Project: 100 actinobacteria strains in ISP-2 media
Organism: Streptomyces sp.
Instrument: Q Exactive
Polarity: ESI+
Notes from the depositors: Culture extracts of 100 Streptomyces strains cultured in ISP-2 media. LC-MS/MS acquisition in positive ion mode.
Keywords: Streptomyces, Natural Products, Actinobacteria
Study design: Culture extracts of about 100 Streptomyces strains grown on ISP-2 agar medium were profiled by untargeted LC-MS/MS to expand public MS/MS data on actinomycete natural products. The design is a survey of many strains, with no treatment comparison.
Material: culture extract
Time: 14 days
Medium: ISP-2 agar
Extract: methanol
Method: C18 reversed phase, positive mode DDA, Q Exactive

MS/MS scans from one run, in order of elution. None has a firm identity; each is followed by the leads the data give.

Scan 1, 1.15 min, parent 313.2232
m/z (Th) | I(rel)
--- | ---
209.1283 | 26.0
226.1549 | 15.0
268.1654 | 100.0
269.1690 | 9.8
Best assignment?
Formula candidates: C15H29N4O3+ (75% of fragment height). The first would be C15H28N4O3 as [M+H]+. If C15H29N4O3+: fragment formulas: 268.1654 C13H22N3O3+, 226.1549 C11H20N3O2+, 209.1283 C11H17N2O2+. Mass differences fit C2H7N to 268.1654.

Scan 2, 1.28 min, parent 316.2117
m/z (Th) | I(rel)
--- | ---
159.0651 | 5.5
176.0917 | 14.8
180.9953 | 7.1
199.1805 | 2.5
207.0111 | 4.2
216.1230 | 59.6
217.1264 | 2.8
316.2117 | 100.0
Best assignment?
[M+H]+ of C16H29NO5; best candidate, uncertain: COC(=O)CCC(=O)OCCN1C(C)(C)CC(O)CC1(C)C. (p = 0.61).
Possible structures for C16H29NO5 [M+H]+ (probability): COC(=O)CCC(=O)OCCN1C(C)(C)CC(O)CC1(C)C, p=61% | C=C(CC(=O)OC)OOCCN1C(C)(C)CC(O)CC1(C)C, p=6% | COC(=O)CCC(=O)OCCN1C(C)(C)CCC(O)C1(C)C, p=3% | something else, p=30%
Assigned peaks: 316.2117 C16H30NO5+ (precursor) | 216.1230 C10H18NO4+ | 176.0917 C7H14NO4+ | 159.0651 C7H11O4+

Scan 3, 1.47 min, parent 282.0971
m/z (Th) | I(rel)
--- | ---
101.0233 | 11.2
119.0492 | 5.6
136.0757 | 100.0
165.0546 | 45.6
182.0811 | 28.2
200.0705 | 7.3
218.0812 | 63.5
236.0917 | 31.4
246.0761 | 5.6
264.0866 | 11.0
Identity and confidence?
[M+H]+ of C13H15NO6, probably O=C(O)CCC(=O)NC(Cc1ccc(O)cc1)C(=O)O. Likely class: Carboxylic acids and derivatives. (p = 0.74).
Possible structures for C13H15NO6 [M+H]+ (probability): O=C(O)CCC(=O)NC(Cc1ccc(O)cc1)C(=O)O, p=74% | something else, p=26%
Assigned peaks: 264.0866 C13H14NO5+ | 246.0761 C13H12NO4+ | 236.0917 C12H14NO4+ | 218.0812 C12H12NO3+ | 200.0705 C12H10NO2+ | 182.0811 C9H12NO3+ | 165.0546 C9H9O3+ | 136.0757 C8H10NO+ tyrosine immonium | 119.0492 C8H7O+ | 101.0233 C4H5O3+

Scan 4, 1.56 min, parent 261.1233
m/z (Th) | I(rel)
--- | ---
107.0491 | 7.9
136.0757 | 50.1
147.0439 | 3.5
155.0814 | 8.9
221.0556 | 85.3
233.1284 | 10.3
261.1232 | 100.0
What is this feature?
The ion is C14H17N2O3+.

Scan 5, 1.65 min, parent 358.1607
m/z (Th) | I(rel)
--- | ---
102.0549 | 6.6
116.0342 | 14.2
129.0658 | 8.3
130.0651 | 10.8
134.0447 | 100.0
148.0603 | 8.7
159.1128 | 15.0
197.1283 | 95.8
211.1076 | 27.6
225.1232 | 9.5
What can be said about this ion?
Tentative composition C15H24N3O7+. (p = 0.81).
Assigned peaks: 225.1232 C11H17N2O3+ | 211.1076 C10H15N2O3+ | 197.1283 C10H17N2O2+ | 159.1128 C7H15N2O2+ | 148.0603 C5H10NO4+ | 134.0447 C4H8NO4+ | 130.0651 C9H8N+ | 129.0658 C5H9N2O2+ | 116.0342 C4H6NO3+ | 102.0549 C4H8NO2+

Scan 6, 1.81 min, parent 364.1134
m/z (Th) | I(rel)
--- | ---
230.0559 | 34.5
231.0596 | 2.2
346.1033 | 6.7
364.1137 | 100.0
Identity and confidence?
[M+H]+ of C16H17N3O7, probably 7,8-Didemethyl-8-hydroxy-5-deazariboflavin, O=c1nc2n(CC(O)C(O)C(O)CO)c3cc(O)ccc3cc-2c(=O)[nH]1. (p = 0.81).
Possible structures for C16H17N3O7 [M+H]+ (probability): 7,8-Didemethyl-8-hydroxy-5-deazariboflavin, O=c1nc2n(CC(O)C(O)C(O)CO)c3cc(O)ccc3cc-2c(=O)[nH]1, p=81% | something else, p=19%
Assigned peaks: 364.1137 C16H18N3O7+ (precursor) | 346.1033 C16H16N3O6+ | 230.0559 C11H8N3O3+

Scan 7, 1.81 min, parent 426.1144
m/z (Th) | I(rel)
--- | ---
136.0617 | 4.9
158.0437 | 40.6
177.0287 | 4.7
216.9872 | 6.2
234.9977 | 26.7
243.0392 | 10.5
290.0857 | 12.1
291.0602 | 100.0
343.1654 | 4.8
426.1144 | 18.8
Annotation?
Ion C14H22N5NaO7P+, likely [M+Na]+ of C14H22N5O7P; structure open. Likely class: Purine nucleotides. (p = 0.98).
Possible structures for C14H22N5O7P [M+Na]+ (probability): B-Factor, CCCCOP(=O)(O)OC1C(CO)OC(n2cnc3c(N)ncnc32)C1O, p=30% | CCCCOP(=O)(O)OC1C(O)C(CO)OC1n1cnc2c(N)ncnc21 (in silico), p=4% | something else, p=66%
Assigned peaks: 426.1144 C14H22N5NaO7P+ (precursor) | 216.9872 C5H7NaO6P+ | 158.0437 C5H5N5Na+ | 136.0617 C5H6N5+

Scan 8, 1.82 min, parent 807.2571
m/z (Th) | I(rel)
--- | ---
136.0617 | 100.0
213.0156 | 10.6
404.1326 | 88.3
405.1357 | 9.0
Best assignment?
Tentative composition C28H45N10O14P2+. Likely class: Purine nucleotides. (p = 0.85).
Assigned peaks: 136.0617 C5H6N5+

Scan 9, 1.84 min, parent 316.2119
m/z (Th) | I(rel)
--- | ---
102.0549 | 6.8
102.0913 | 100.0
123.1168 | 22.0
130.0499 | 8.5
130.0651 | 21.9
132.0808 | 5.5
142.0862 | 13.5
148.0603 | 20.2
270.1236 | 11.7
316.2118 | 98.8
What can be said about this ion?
Tentative composition C16H30NO5+. (p = 0.84).
Possible structures for C16H29NO5 [M+H]+ (probability): CC1(C)CC(OC(=O)CCCC(=O)O)CC(C)(C)N1CCO (in silico), p=12% | something else, p=88%
Assigned peaks: 316.2118 C16H30NO5+ (precursor) | 148.0603 C5H10NO4+ | 142.0862 C7H12NO2+ | 132.0808 C9H10N+ | 130.0651 C9H8N+ | 130.0499 C5H8NO3+ | 123.1168 C9H15+ | 102.0913 C5H12NO+ | 102.0549 C4H8NO2+

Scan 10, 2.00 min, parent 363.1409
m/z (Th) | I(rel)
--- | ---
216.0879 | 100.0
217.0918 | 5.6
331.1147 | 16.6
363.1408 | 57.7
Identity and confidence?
Mass differences fit CH4O to 331.1147.

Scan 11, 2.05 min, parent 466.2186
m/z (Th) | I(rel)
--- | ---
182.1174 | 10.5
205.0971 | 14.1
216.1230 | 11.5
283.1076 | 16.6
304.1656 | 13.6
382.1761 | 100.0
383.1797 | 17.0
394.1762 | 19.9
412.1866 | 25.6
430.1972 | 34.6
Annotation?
Ion C22H32N3O8+, likely [M+H]+ of C22H31N3O8; structure open. (p = 0.80).
Assigned peaks: 430.1972 C22H28N3O6+ | 412.1866 C22H26N3O5+ | 394.1762 C22H24N3O4+ | 382.1761 C21H24N3O4+ | 304.1656 C16H22N3O3+ | 216.1230 C10H18NO4+ | 205.0971 C11H13N2O2+ | 182.1174 C10H16NO2+

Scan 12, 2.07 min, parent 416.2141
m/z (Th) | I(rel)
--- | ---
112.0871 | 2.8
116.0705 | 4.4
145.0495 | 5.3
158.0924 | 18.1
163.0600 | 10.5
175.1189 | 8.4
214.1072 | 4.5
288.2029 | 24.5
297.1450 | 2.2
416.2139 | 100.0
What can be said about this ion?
Ion C17H30N5O7+, likely [M+H]+ of C17H29N5O7; structure open. (p = 0.88).
Assigned peaks: 416.2139 C17H30N5O7+ (precursor) | 297.1450 C14H21N2O5+ | 288.2029 C12H26N5O3+ | 214.1072 C10H16NO4+ | 175.1189 C6H15N4O2+ | 163.0600 C6H11O5+ | 158.0924 C6H12N3O2+ | 145.0495 C6H9O4+ | 116.0705 C5H10NO2+ | 112.0871 C5H10N3+

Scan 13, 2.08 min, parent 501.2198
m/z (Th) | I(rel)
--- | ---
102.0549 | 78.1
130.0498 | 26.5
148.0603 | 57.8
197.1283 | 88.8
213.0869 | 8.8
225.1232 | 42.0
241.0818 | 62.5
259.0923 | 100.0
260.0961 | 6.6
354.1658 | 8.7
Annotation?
Ion C21H33N4O10+, likely [M+H]+ of C21H32N4O10; structure open. Likely class: Polypeptides. (p = 0.89).
Possible structures for C21H32N4O10 [M+H]+ (probability): CC(C)CC(NC(=O)C1CCC(=O)N1)C(=O)NC(CCC(=O)O)C(=O)NC(CCC(=O)O)C(=O)O (in silico), p=8% | CCC(C)C(NC(=O)C1CCC(=O)N1)C(=O)NC(CCC(=O)O)C(=O)NC(CCC(=O)O)C(=O)O (in silico), p=7% | something else, p=85%
Assigned peaks: 354.1658 C16H24N3O6+ | 259.0923 C10H15N2O6+ | 241.0818 C10H13N2O5+ | 225.1232 C11H17N2O3+ | 213.0869 C9H13N2O4+ | 197.1283 C10H17N2O2+ | 148.0603 C5H10NO4+ | 130.0498 C5H8NO3+ | 102.0549 C4H8NO2+

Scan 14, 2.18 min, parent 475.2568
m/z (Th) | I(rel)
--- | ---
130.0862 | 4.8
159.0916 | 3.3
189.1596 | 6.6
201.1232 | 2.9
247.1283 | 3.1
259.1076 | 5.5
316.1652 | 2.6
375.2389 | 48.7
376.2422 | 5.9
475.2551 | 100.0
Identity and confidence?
Tentative composition C24H35N4O6+. A better scan would help confirm this. (p = 0.70).
Possible structures for C24H34N4O6 [M+H]+ (probability): CC(C)C(N)C(=O)N1CCCC1C(=O)NC(Cc1ccc(O)cc1)C(=O)N1CCCC1C(=O)O (in silico), p=14% | something else, p=86%
Assigned peaks: 475.2551 C24H35N4O6+ (precursor) | 375.2389 C20H31N4O3+ | 316.1652 C17H22N3O3+ | 259.1076 C14H15N2O3+ | 247.1283 C10H19N2O5+ | 201.1232 C9H17N2O3+ | 189.1596 C9H21N2O2+ | 159.0916 C10H11N2+ | 130.0862 C6H12NO2+

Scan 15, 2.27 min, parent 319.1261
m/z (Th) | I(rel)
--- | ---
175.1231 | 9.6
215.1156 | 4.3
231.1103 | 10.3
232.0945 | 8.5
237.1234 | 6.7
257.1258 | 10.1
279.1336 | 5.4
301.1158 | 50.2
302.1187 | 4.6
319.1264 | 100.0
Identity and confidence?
Ion C14H20N2NaO5+, likely [M+Na]+ of C14H20N2O5; structure open. Likely class: Carboxylic acids and derivatives. (p = 0.85).
Possible structures for C14H20N2O5 [M+Na]+ (probability): CC(=O)NC(CCCCn1c(C=O)ccc1CO)C(=O)O (in silico), p=16% | CC=CC1CC(C(=O)O)N2C(=O)CC(O)C(NC(C)=O)C12, p=7% | CC(=O)NC(CCCC[n+]1cc([O-])ccc1CO)C(=O)O, p=3% | something else, p=74%
Assigned peaks: 319.1264 C14H20N2NaO5+ (precursor) | 301.1158 C14H18N2NaO4+ | 279.1336 C14H19N2O4+ | 257.1258 C13H18N2NaO2+ | 237.1234 C12H17N2O3+ | 232.0945 C11H15NNaO3+ | 231.1103 C11H16N2NaO2+ | 215.1156 C11H16N2NaO+ | 175.1231 C11H15N2+
